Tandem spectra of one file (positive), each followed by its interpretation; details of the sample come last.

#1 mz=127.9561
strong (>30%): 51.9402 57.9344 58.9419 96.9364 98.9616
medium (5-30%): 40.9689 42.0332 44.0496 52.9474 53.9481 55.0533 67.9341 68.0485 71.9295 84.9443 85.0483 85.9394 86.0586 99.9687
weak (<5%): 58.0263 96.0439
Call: Reads as inorganic or metal-containing ion.

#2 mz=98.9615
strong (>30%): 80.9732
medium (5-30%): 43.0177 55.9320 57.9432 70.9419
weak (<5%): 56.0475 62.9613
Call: Reads as inorganic or metal-containing ion.

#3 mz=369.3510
strong (>30%): 57.0696 [C4H9+] 81.0698 [C6H9+] 83.0849 [C6H11+] 85.1010 [C6H13+] 95.0852 [C7H11+] 97.1014 [C7H13+] 121.1016 [C9H13+] 135.1155 [C10H15+] 147.1175 [C11H15+] 149.1309 161.1329 [C12H17+] 175.1473 [C13H19+ (C14H26 lost)] 257.2250 [C19H29+ (C8H16 lost)] 369.3526 [C27H45+ precursor]
medium (5-30%): 93.0708 107.0864 109.1009 [C8H13+] 123.1170 [C9H15+] 189.1621 [C14H21+ (C13H24 lost)] 193.1939 [C14H25+ (C13H20 lost)] 219.2063 229.1945 [C17H25+ (C10H20 lost)]
Call: [M+H-2H2O]+ of C27H48O2; a weak lead is 5-beta-cholestan-3-beta,6-beta-diol, CC(C)CCCC(C)C1CCC2C3CC(O)C4CC(O)CCC4(C)C3CCC12C or something close to it. Likely class: Steroids and steroid derivatives.
Candidates, with the chance of each: 0.30 Cholesterol, CC(C)CCCC(C)C1CCC2C3CC=C4CC(O)CCC4(C)C3CCC12C as [M+H-H2O]+; 0.05 5-beta-cholestan-3-beta,6-beta-diol, CC(C)CCCC(C)C1CCC2C3CC(O)C4CC(O)CCC4(C)C3CCC12C as [M+H-2H2O]+; 0.65 not listed

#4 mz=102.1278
strong (>30%): 46.0653 [C2H8N+ (C4H8 lost)] 58.0653 [C3H8N+ (C3H8 lost)] 74.0965 [C4H12N+ (C2H4 lost)] 102.1271 [C6H16N+ precursor]
medium (5-30%): 41.0388 [C3H5+ (C3H11N lost)] 44.0499 [C2H6N+ (C4H10 lost)] 46.0285 57.0707 [C4H9+ (C2H7N lost)] 72.0812 [C4H10N+ (C2H6 lost)]
weak (<5%): 72.9351 73.9371
Call: Likely Triethylamine, CCN(CC)CC (C6H15N, [M+H]+). Likely class: Organonitrogen compounds.
Candidates for C6H15N [M+H]+, with the chance of each: 0.80 Triethylamine, CCN(CC)CC; 0.20 not listed

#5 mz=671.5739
strong (>30%): 369.3500 [C27H45+]
medium (5-30%): 71.0854 [C5H11+] 95.0846 [C7H11+] 215.1784 [C16H23+] 247.2395 303.2294 [C20H31O2+] 370.3543 671.5746 [C47H75O2+ precursor]
weak (<5%): 69.0692 81.0689 121.0643 135.1173 [C10H15+] 147.1157 [C11H15+] 175.1463 179.1787 [C13H23+] 219.2105 [C16H27+] 233.1501 233.2239 243.2092 259.2373 371.2843 475.3508
Call: A weak lead: CE 20:5, C47H74O2, [M+H]+.

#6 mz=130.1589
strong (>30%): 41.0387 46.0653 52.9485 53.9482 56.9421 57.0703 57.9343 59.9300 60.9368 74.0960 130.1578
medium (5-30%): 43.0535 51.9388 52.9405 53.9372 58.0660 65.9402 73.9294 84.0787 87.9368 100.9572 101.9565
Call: The ion is C8H20N+. Some main peaks are unassigned, so the spectrum may be mixed.

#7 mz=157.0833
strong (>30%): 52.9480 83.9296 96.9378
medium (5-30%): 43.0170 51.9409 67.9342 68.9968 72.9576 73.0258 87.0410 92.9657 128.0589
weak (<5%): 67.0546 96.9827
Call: Reads as inorganic or metal-containing ion.

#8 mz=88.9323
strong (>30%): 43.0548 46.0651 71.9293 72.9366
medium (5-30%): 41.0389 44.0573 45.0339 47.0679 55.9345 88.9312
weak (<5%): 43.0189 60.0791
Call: Reads as iron adduct ion (FeHO2+).

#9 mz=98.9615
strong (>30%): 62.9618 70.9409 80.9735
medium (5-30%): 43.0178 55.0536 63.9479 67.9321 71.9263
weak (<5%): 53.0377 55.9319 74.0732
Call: Reads as inorganic or metal-containing ion.

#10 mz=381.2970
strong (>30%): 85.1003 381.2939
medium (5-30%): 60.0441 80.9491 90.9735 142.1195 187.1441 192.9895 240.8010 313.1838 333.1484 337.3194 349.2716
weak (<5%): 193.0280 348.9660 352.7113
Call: Losses from the precursor: CH4O to 349.2716. Fragments with one fitting formula: 85.1003 C6H13+, 60.0441 C2H6NO+.

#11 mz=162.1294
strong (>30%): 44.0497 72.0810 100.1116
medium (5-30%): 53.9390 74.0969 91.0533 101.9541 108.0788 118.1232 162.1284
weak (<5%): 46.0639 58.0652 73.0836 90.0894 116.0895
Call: Fragments with one fitting formula: 100.1116 C6H14N+, 72.0810 C4H10N+, 44.0497 C2H6N+.

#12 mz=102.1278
strong (>30%): 46.0656 [C2H8N+ (C4H8 lost)] 58.0652 [C3H8N+ (C3H8 lost)] 74.0968 [C4H12N+ (C2H4 lost)] 102.1275 [C6H16N+ precursor]
medium (5-30%): 44.0503 [C2H6N+ (C4H10 lost)] 46.0290 72.0809 [C4H10N+ (C2H6 lost)]
weak (<5%): 41.0396 56.9364 57.0678 57.9353 74.9338 84.9377 87.0662
Call: Likely Triethylamine, CCN(CC)CC (C6H15N, [M+H]+). Likely class: Organonitrogen compounds.
Candidates for C6H15N [M+H]+, with the chance of each: 0.80 Triethylamine, CCN(CC)CC; 0.20 not listed

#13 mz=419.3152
strong (>30%): 57.0698 71.0856 85.1004 149.0222
medium (5-30%): 72.0895 127.1491 201.1135 210.1496 281.8185 283.0405 307.2604
weak (<5%): 43.0533 46.0642 156.1333 211.0897 265.9325 283.8947 300.9596 310.8745 324.8437 354.0580 389.1187
Call: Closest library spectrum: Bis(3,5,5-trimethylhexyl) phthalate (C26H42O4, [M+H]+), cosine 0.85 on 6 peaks; too weak to name it. Tentative formulas, best first: C26H43O4+, score 0.76. If right, neutral C26H42O4, [M+H]+. If C26H43O4+: main product ions: 149.0222 C8H5O3+, 85.1004 C6H13+, 71.0856 C5H11+, 57.0698 C4H9+, 43.0533 C3H7+.

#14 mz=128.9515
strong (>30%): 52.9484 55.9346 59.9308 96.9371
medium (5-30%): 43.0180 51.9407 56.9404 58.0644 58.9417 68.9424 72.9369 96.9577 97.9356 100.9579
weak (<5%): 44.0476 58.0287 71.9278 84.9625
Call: Reads as inorganic or metal-containing ion.

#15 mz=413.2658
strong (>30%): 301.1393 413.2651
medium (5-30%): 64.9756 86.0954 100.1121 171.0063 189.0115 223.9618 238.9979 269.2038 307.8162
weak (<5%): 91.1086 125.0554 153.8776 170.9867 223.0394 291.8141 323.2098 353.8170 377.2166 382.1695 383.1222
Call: Fragments with one fitting formula: 100.1121 C6H14N+, 86.0954 C5H12N+.

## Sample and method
Source: Homo sapiens
Instrument: 6545 Q-TOF LC/MS
Dataset: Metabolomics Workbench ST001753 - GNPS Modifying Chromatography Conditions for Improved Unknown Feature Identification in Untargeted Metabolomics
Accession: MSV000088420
